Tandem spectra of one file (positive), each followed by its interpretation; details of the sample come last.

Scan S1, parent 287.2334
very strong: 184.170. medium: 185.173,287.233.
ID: [M+H]+ of C15H30N2O3, probably carboxymethyl-dimethyl-[3-(octanoylamino)propyl]azanium, CCCCCCCC(=O)NCCC[N+](C)(C)CC(=O)[O-]. Estimated probability 0.82. Observed at 201 s.
Possible structures for C15H30N2O3 [M+H]+ (probability): carboxymethyl-dimethyl-[3-(octanoylamino)propyl]azanium, CCCCCCCC(=O)NCCC[N+](C)(C)CC(=O)[O-] 0.82 | something else 0.18

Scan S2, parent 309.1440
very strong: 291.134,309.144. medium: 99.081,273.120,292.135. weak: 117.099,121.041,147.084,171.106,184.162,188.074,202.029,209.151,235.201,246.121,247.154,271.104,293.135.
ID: Precursor loses H2O to 291.134. C15H21N2O5+; most likely C15H20N2O5 as [M+H]+. No structure assigned. This scan alone may not settle the call. Estimated probability 0.78. Observed at 200 s.

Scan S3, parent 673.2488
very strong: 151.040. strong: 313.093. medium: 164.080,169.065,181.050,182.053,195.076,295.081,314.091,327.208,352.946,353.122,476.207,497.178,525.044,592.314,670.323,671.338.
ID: Ion formula probably C32H42NaO14+. This scan alone may not settle the call. Estimated probability 0.80. Observed at 217 s.

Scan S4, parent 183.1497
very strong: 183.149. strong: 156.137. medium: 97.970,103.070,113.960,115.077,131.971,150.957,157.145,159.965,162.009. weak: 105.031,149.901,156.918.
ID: Composition C10H19N2O+; not identified further. This scan alone may not settle the call. Observed at 204 s.

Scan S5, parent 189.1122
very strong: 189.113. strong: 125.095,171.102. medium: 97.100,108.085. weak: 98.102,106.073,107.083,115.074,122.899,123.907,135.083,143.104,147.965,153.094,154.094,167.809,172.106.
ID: Precursor loses H2O to 171.102, CH2O2 + H2O to 125.095. [M+H]+ of C9H16O4; best candidate, uncertain: Azelaic acid, O=C(O)CCCCCCCC(=O)O. Likely class: Fatty Acyls. Estimated probability 0.66. Observed at 193 s.
Possible structures for C9H16O4 [M+H]+ (probability): Azelaic acid, O=C(O)CCCCCCCC(=O)O 0.66 | something else 0.34

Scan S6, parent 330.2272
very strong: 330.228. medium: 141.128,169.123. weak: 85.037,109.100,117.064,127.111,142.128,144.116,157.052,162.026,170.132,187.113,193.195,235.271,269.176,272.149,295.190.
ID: Precursor loses H2O + NH3 to 295.190. C17H32NO5+; most likely C17H31NO5 as [M+H]+. No structure assigned. This scan alone may not settle the call. Estimated probability 0.71. Observed at 207 s.

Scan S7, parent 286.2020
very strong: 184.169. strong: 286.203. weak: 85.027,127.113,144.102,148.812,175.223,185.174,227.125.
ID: Ion formula probably C15H28NO4+. Estimated probability 0.82. Observed at 200 s.

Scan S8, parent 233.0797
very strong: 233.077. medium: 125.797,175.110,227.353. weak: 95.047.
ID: Ion formula probably C11H14NaO4+. Another ion of the same compound would help confirm this. Observed at 211 s.

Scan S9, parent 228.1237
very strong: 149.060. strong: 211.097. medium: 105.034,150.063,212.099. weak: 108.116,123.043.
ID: Precursor loses NH3 to 211.097. [M+NH4]+ of C11H14O4, probably 2-(2-Hydroxyethoxy)ethyl benzoate, O=C(OCCOCCO)c1ccccc1. Likely class: Benzene and substituted derivatives. This scan alone may not settle the call. Estimated probability 0.71. Observed at 204 s.
Possible structures for C11H14O4 [M+NH4]+ (probability): 2-(2-Hydroxyethoxy)ethyl benzoate, O=C(OCCOCCO)c1ccccc1 0.71 | something else 0.29

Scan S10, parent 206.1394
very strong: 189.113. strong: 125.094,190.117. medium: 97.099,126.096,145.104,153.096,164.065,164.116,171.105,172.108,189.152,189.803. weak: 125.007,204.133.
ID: Precursor loses NH3 to 189.113. Composition C9H20NO4+; not identified further. This scan alone may not settle the call. Some main peaks are unassigned, so the spectrum may be mixed. Observed at 193 s.

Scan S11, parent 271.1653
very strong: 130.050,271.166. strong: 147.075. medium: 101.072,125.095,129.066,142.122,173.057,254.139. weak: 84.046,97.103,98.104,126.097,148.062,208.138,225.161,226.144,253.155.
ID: Precursor loses NH3 to 254.139, C5H7NO3 to 142.122. Tentatively the lipid FA 8:1 amide of glutamine (C13H22N2O4, [M+H]+). Estimated probability 0.62. Observed at 193 s.

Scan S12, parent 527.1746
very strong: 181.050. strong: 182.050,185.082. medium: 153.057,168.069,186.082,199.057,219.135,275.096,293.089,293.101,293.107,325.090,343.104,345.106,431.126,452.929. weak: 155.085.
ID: C24H31O13+; most likely C24H30O13 as [M+H]+. No structure assigned. This scan alone may not settle the call. Estimated probability 0.86. Observed at 202 s.
Possible structures for C24H30O13 [M+H]+ (probability): COc1cc(C(=O)OCC2OC(Oc3cc(OC)c(OC)c(OC)c3)C(O)C(O)C2O)cc(OC)c1O 0.16 | COc1cc(OC)c(OC2OC(COC(=O)c3cc(OC)c(O)c(OC)c3)C(O)C(O)C2O)c(OC)c1 (in silico) 0.03 | something else 0.81

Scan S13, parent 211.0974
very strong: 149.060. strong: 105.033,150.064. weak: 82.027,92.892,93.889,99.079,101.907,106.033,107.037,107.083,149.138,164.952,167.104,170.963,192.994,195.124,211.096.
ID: [M+H]+ of C11H14O4, probably 2-(2-Hydroxyethoxy)ethyl benzoate, O=C(OCCOCCO)c1ccccc1. Likely class: Benzene and substituted derivatives. This scan alone may not settle the call. Estimated probability 0.77. Observed at 203 s.
Possible structures for C11H14O4 [M+H]+ (probability): 2-(2-Hydroxyethoxy)ethyl benzoate, O=C(OCCOCCO)c1ccccc1 0.77 | something else 0.23

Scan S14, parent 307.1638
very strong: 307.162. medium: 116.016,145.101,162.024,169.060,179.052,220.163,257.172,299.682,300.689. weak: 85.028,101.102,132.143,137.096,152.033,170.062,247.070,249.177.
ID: Composition C14H24N2NaO4+; not identified further. Another ion of the same compound would help confirm this. Some main peaks are unassigned, so the spectrum may be mixed. Observed at 223 s.

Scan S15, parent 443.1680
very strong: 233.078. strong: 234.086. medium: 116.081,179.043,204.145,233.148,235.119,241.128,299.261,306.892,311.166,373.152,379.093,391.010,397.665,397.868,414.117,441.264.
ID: Ion formula probably C22H28NaO8+. Some main peaks are unassigned, so the spectrum may be mixed. Observed at 206 s.

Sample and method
Organism: Homo sapiens
MS platform: maXis
Study design: Skin swabs from healthy volunteers were collected weekly over 9 weeks while beauty product use was stopped, then a set of common products was applied, then normal routines resumed. The study asks how personal care products change skin chemistry and how long their ingredients persist.
Method: C18 positive ESI, maXis Q-TOF
Treatment: personal products before study
Material: skin swab, Armpit
Clinical group: healthy
Time: week 0.5
Project: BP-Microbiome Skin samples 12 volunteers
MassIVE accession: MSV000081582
